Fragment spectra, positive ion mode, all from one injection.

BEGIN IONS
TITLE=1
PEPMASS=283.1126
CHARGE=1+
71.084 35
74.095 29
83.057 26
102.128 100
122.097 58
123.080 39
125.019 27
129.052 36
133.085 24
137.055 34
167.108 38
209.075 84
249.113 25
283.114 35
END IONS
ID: Precursor loses C6H10O4 to 137.055. Tentative composition C12H20NaO6+. Some main peaks are unassigned, so the spectrum may be mixed. tR 447 s.

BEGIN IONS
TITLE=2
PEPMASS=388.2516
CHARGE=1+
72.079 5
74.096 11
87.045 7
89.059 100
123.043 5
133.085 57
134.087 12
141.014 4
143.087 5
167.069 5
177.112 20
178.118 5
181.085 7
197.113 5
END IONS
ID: Fragments: 177.112 C8H17O4+, 133.085 C6H13O3+, 89.059 C4H9O2+. [M+NH4]+ of C16H34O9, probably Octaethylene glycol, OCCOCCOCCOCCOCCOCCOCCOCCO. Estimated probability 0.82. tR 449 s.
Structure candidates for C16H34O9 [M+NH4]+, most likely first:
  Octaethylene glycol, OCCOCCOCCOCCOCCOCCOCCOCCO (82%)
  other (18%)

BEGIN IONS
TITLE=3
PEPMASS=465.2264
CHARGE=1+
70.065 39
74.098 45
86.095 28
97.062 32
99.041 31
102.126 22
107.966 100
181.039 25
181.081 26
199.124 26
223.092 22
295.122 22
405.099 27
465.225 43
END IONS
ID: By mass alone: 70.065 C4H8N+. Possible markers: 70.065 (proline immonium). No formula scored well. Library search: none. tR 513 s.

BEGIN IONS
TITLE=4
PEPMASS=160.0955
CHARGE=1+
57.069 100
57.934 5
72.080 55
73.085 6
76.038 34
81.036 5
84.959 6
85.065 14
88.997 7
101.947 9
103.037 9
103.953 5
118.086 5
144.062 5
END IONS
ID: Precursor loses C2H5NO2 to 85.065. Fragment formulas: 118.086 C5H12NO2+, 85.065 C5H9O+, 72.080 C4H10N+, 57.069 C4H9+. C7H14NO3+; most likely C7H13NO3 as [M+H]+. No structure assigned. Estimated probability 0.86. tR 347 s.
Structure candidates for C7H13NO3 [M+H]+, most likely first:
  2-methylbutyrylglycine, CCC(C)C(=O)NCC(=O)O (26%)
  Isovalerylglycine, CC(C)CC(=O)NCC(=O)O (5%)
  Gly-C5:0, CCCCC(=O)NCC(=O)O (4%)
  other (65%)

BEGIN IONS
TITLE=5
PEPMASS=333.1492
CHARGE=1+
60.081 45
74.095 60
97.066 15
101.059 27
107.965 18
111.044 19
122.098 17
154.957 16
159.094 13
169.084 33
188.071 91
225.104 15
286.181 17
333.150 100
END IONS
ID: By mass alone: 74.095 C4H12N+, 60.081 C3H10N+. No formula scored well. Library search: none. tR 419 s.

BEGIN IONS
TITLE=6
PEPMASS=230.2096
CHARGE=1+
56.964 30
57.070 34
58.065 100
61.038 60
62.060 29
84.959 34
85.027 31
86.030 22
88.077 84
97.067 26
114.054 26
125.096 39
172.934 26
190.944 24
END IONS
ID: Fragment formulas: 125.096 C8H13O+, 58.065 C3H8N+, 57.070 C4H9+. C13H28NO2+; most likely C13H27NO2 as [M+H]+. No structure assigned. Some main peaks are unassigned, so the spectrum may be mixed. tR 381 s.

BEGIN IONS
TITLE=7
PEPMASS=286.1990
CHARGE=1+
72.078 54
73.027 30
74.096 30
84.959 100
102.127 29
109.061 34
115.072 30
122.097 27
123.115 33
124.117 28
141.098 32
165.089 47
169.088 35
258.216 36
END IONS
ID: By mass alone: 102.127 C6H16N+, 74.096 C4H12N+. No formula scored well. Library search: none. tR 348 s.

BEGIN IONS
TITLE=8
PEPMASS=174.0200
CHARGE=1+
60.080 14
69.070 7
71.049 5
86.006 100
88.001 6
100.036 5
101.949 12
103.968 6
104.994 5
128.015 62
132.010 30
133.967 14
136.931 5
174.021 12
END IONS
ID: Precursor loses C2H2O to 132.010, CH2O2 to 128.015. Tentative composition C6H8NO3S+. This spectrum alone may not be enough to confirm it. Estimated probability 0.68. tR 343 s.
Structure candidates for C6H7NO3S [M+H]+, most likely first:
  CC(=O)C1=NC(C(=O)O)CS1 (in silico) (10%)
  7-oxo-4-thia-1-azabicyclo[3.2.0]heptane-2-carboxylic acid, O=C(O)C1CSC2CC(=O)N21 (7%)
  7-oxo-4-thia-1-azabicyclo[3.2.0]heptane-3-carboxylic acid, O=C(O)C1CN2C(=O)CC2S1 (3%)
  other (80%)

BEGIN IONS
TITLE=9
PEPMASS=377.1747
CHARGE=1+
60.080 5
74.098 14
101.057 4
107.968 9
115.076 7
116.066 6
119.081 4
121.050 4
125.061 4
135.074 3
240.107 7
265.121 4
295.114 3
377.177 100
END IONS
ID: By mass alone: 119.081 C4H11N2O2+, 115.076 C6H11O2+, 60.080 C3H10N+. No formula scored well. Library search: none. tR 466 s.

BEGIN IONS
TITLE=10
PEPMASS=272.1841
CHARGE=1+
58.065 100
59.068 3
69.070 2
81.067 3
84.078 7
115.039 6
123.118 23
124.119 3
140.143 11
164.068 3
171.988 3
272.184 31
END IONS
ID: Precursor loses C5H8O4 to 140.143. Tentative composition C14H26NO4+. This spectrum alone may not be enough to confirm it. Estimated probability 0.67. tR 369 s.

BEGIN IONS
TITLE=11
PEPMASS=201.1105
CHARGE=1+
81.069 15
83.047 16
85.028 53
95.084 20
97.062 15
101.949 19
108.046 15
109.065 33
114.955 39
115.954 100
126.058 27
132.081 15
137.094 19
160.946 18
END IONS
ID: Precursor loses CH2O2 + H2O to 137.094. By mass alone: 132.081 C9H10N+, 85.028 C4H5O2+, 81.069 C6H9+. No formula scored well. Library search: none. tR 455 s.

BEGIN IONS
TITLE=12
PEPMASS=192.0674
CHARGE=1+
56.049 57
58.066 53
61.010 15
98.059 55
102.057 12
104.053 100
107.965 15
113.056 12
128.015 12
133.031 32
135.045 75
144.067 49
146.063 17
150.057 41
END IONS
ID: Precursor loses C2H2O to 150.057, CH2O2 to 146.063. Fragments: 104.053 C4H10NS+, 98.059 C5H8NO+, 56.049 C3H6N+. Tentatively N-acetyl-dl-methionine, CSCCC(NC(C)=O)C(=O)O (C7H13NO3S, [M+H]+). Class: Carboxylic acids and derivatives. Estimated probability 0.58. tR 339 s.
Structure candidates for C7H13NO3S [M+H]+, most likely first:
  N-acetyl-dl-methionine, CSCCC(NC(C)=O)C(=O)O (58%)
  other (42%)

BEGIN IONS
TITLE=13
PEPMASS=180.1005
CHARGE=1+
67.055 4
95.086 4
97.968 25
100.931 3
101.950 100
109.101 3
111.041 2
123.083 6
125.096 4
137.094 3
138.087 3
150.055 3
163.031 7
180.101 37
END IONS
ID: Tentative composition C10H14NO2+. This spectrum alone may not be enough to confirm it. Some main peaks are unassigned, so the spectrum may be mixed. tR 448 s.

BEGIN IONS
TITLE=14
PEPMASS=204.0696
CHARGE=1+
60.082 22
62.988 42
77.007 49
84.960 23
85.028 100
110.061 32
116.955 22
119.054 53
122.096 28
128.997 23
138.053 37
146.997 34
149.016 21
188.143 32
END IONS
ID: By mass alone: 122.096 C8H12N+, 85.028 C4H5O2+. Possible markers: 85.028 (the acylcarnitine marker). No formula scored well. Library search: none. tR 404 s.

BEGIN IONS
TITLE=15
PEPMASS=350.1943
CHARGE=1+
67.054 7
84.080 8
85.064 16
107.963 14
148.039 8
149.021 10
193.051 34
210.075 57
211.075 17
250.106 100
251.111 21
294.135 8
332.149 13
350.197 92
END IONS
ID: By mass alone: 84.080 C5H10N+, 67.054 C5H7+. Tentative formulas, best first: C19H28NO5+ 0.38. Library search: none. tR 381 s.

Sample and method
Study organism: Homo sapiens
Instrument: 6545 Q-TOF LC/MS
Data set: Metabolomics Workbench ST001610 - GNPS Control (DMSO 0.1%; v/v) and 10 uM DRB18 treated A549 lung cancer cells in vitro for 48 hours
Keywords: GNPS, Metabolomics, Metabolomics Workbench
